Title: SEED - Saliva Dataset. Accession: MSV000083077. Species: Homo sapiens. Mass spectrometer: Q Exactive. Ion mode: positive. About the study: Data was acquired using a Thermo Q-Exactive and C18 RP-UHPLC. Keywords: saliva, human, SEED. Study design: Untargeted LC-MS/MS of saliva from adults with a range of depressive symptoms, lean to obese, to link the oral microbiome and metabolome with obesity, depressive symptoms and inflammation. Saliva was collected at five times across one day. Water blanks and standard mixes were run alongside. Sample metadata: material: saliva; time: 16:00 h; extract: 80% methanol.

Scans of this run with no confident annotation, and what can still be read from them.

MsmsSpectrum(id="S1", precMz=481.3371, chargeState="1+", rtSeconds=363, mz=np.array([57.0703,59.0496,71.0857,83.0856,85.1012,87.0441,89.0597,103.0390,103.0754,133.0859,147.0646,147.1013,177.1127]), ab=np.array([0.27,0.21,0.40,0.06,0.30,0.21,0.35,1.00,0.26,0.23,0.11,0.06,0.04]), ann=["C4H9+","C3H7O+","C5H11+","C6H11+","C6H13+","C4H7O2+","C4H9O2+","C4H7O3+","C5H11O2+","C6H13O3+","C6H11O4+","C7H15O3+","C8H17O4+"])
Assignment: C24H49O9+; most likely C24H48O9 as [M+H]+. No structure assigned. Class: Carboxylic acids and derivatives. Confidence 0.86.
Possible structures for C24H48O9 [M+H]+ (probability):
- 0.16 CCCCCCCCCCOCCOCCOCCOCCOCCOCCOCC(=O)O
- 0.84 not listed

MsmsSpectrum(id="S2", precMz=547.3441, chargeState="1+", rtSeconds=363, mz=np.array([68.0514,130.8609,159.1928,271.2041,368.8661,489.3378,527.9857,547.3455]), ab=np.array([0.01,0.01,0.02,0.01,0.02,0.16,0.02,1.00]), ann=["","","","","","C24H50NaO8+ (loss of C2H2O2)","","C26H52NaO10+ precursor"])
Assignment: [M+Na]+ of C26H52O10; a weak lead is CCCCCCCCCCOCCOCCOCCOCCOCCOCCOCCOCC(=O)O or something close to it. This ion alone may not settle the call. Confidence 0.60.

MsmsSpectrum(id="S3", precMz=762.5202, chargeState="1+", rtSeconds=367, mz=np.array([57.0703,71.0858,74.8859,85.1012,87.0438,88.9572,89.0596,103.0389,133.0858,141.0546,143.0247,155.0703,177.1111,191.0922]), ab=np.array([0.20,0.28,0.05,0.37,0.09,0.06,0.45,1.00,0.22,0.06,0.05,0.49,0.06,0.07]), ann=["C4H9+","C5H11+","","C6H13+","C4H7O2+","","C4H9O2+","C4H7O3+","C6H13O3+","C7H9O3+","","C8H11O3+","","C8H15O5+"])
Assignment: [M+NH4]+ of C36H72O15; a weak lead is CCCCCCCCCCOCCOCCOCCOCCOCCOCCOCCOCCOCCOCCOCCOCCOCC(=O)O or something close to it. Class: Carboxylic acids and derivatives. Confidence 0.61.
Possible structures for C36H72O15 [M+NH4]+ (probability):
- 0.61 CCCCCCCCCCOCCOCCOCCOCCOCCOCCOCCOCCOCCOCCOCCOCCOCC(=O)O
- 0.39 not listed

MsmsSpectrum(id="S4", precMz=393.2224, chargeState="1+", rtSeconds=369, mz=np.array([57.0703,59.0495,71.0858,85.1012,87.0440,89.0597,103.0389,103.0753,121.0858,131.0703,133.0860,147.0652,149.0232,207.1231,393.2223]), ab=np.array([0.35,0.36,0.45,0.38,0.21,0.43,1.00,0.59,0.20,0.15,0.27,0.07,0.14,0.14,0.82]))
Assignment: Small ions: 133.0860 C6H13O3+, 131.0703 C6H11O3+, 121.0858 C5H13O3+, 103.0753 C5H11O2+, 103.0389 C4H7O3+, 89.0597 C4H9O2+, 87.0440 C4H7O2+, 85.1012 C6H13+, 71.0858 C5H11+, 59.0495 C3H7O+, 57.0703 C4H9+. Commonly read as 133.0860 (polyethylene glycol unit), 89.0597 (polyethylene glycol unit), though other structures fit.

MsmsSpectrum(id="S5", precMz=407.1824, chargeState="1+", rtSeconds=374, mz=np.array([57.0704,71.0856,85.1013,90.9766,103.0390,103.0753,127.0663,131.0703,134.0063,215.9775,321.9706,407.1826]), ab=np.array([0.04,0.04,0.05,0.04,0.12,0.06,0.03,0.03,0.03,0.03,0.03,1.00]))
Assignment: Small ions: 131.0703 C6H11O3+, 103.0753 C5H11O2+, 103.0390 C4H7O3+, 85.1013 C6H13+, 71.0856 C5H11+, 57.0704 C4H9+.

MsmsSpectrum(id="S6", precMz=424.3263, chargeState="1+", rtSeconds=375, mz=np.array([57.0703,59.0496,71.0858,85.1012,87.0441,89.0597,97.1011,99.0441,99.1166,103.0389,103.0753,119.0703,121.0859,131.0706,133.0860,141.0546,147.0652,147.1009,155.0700,207.1226,209.1388,235.1170,253.1278,407.3000]), ab=np.array([0.45,0.29,0.31,0.56,0.24,0.35,0.20,0.10,0.09,1.00,0.66,0.04,0.22,0.16,0.27,0.09,0.09,0.04,0.21,0.24,0.05,0.13,0.29,0.16]), ann=["C4H9+","C3H7O+","C5H11+","C6H13+","C4H7O2+","C4H9O2+","C7H13+","C5H7O2+","C7H15+","C4H7O3+","C5H11O2+","C5H11O3+","C5H13O3+","C6H11O3+","C6H13O3+","C7H9O3+","C6H11O4+","C7H15O3+","C8H11O3+","C9H19O5+","C9H21O5+","","C10H21O7+","C21H43O7+ (loss of NH3)"])
Assignment: [M+NH4]+ of C21H42O7; a weak lead is CCCCCCCCCCCOCCOCCOCCOCCOCC(=O)O or something close to it. Confidence 0.64.
Possible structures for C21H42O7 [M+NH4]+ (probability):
- 0.64 CCCCCCCCCCCOCCOCCOCCOCCOCC(=O)O
- 0.36 not listed

MsmsSpectrum(id="S7", precMz=380.3002, chargeState="1+", rtSeconds=375, mz=np.array([57.0704,59.0496,71.0858,75.0442,77.0599,81.0337,85.0286,85.1012,87.0441,89.0596,95.0490,97.1012,99.0439,103.0390,103.0752,107.0702,109.0284,125.0598,127.0393,127.0753,141.0544,147.1013,155.0702,163.0965,165.1120,191.0913,209.1021,363.2755]), ab=np.array([0.45,0.26,0.39,0.10,0.09,0.08,0.15,0.51,0.43,0.18,0.26,0.12,0.32,0.54,0.15,0.04,0.09,0.14,0.08,0.08,0.12,0.15,1.00,0.65,0.12,0.24,0.37,0.12]), ann=["C4H9+","C3H7O+","C5H11+","C3H7O2+","C3H9O2+","C5H5O+","C4H5O2+","C6H13+","C4H7O2+","C4H9O2+","C6H7O+","C7H13+","C5H7O2+","C4H7O3+","C5H11O2+","C4H11O3+","C6H5O2+","C7H9O2+","C6H7O3+","C7H11O2+","C7H9O3+","C7H15O3+","C8H11O3+","C7H15O4+","C7H17O4+","C8H15O5+","C8H17O6+","C19H39O6+ (loss of NH3)"])
Assignment: C19H42NO6+; most likely C19H38O6 as [M+NH4]+. No structure assigned. Confidence 0.77.

MsmsSpectrum(id="S8", precMz=336.2730, chargeState="1+", rtSeconds=375, mz=np.array([56.0700,57.0703,59.0497,63.9619,71.0857,83.0855,85.1012,87.0440,89.0597,97.1010,99.1166,103.0389,103.0753,107.0703,111.1171,119.0704,133.0856,147.0652,165.0760,175.1628]), ab=np.array([0.04,0.96,0.12,0.06,0.80,0.12,1.00,0.47,0.44,0.24,0.09,0.95,0.59,0.50,0.08,0.42,0.11,0.31,0.45,0.05]), ann=["","C4H9+","C3H7O+","","C5H11+","C6H11+","C6H13+","C4H7O2+","","C7H13+","C7H15+","C4H7O3+","C5H11O2+","C4H11O3+","C8H15+","C5H11O3+","","C6H11O4+","C6H13O5+",""])
Assignment: Tentative composition C17H38NO5+. Confidence 0.79.

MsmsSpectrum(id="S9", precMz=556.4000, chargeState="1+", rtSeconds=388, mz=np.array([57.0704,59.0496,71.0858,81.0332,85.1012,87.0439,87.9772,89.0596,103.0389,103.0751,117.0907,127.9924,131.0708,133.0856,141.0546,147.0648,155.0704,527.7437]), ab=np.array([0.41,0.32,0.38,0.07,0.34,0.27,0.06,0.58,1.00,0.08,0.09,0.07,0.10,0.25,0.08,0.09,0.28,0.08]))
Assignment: Small ions: 155.0704 C8H11O3+, 141.0546 C7H9O3+, 131.0708 C6H11O3+, 103.0389 C4H7O3+, 89.0596 C4H9O2+, 87.0439 C4H7O2+, 85.1012 C6H13+, 71.0858 C5H11+, 59.0496 C3H7O+, 57.0704 C4H9+. Commonly read as 89.0596 (polyethylene glycol unit), though other structures fit.

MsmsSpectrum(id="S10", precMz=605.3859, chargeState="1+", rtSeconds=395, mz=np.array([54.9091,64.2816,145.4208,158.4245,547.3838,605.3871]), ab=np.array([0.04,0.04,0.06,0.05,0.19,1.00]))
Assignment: C29H58NaO11+; most likely C29H58O11 as [M+Na]+. No structure assigned. This ion alone may not settle the call. Confidence 0.92.

MsmsSpectrum(id="S11", precMz=495.3524, chargeState="1+", rtSeconds=396, mz=np.array([57.0705,59.0497,71.0861,73.0654,85.1016,85.8726,87.0442,89.0598,103.0389,103.0757,118.9614,133.0864,147.0659,177.1124,409.3476,473.1306]), ab=np.array([0.28,0.11,0.31,0.05,0.21,0.04,0.09,0.47,1.00,0.31,0.04,0.29,0.07,0.06,0.05,0.05]), ann=["C4H9+","C3H7O+","C5H11+","C4H9O+","C6H13+","","C4H7O2+","C4H9O2+","C4H7O3+","C5H11O2+","","C6H13O3+","C6H11O4+","C8H17O4+","",""])
Assignment: Tentative composition C25H51O9+. Confidence 0.63.
Possible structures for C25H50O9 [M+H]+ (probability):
- 0.24 CCCCCCCCCCCOCCOCCOCCOCCOCCOCCOCC(=O)O
- 0.06 CCCCCCCOCCOCCOCCOCCOCCOCCOCC(=O)OC(C)(C)C
- 0.03 CCCCCCCCCOCCOCCOCCOCCOCCOCCOCCOC(C)=O
- 0.67 not listed

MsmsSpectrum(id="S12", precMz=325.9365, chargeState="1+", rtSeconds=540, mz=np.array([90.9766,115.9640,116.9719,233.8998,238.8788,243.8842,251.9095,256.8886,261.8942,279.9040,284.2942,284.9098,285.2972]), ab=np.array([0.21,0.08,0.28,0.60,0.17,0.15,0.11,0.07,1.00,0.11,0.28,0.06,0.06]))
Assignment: Reads as inorganic or metal-containing ion. Confidence 0.80.
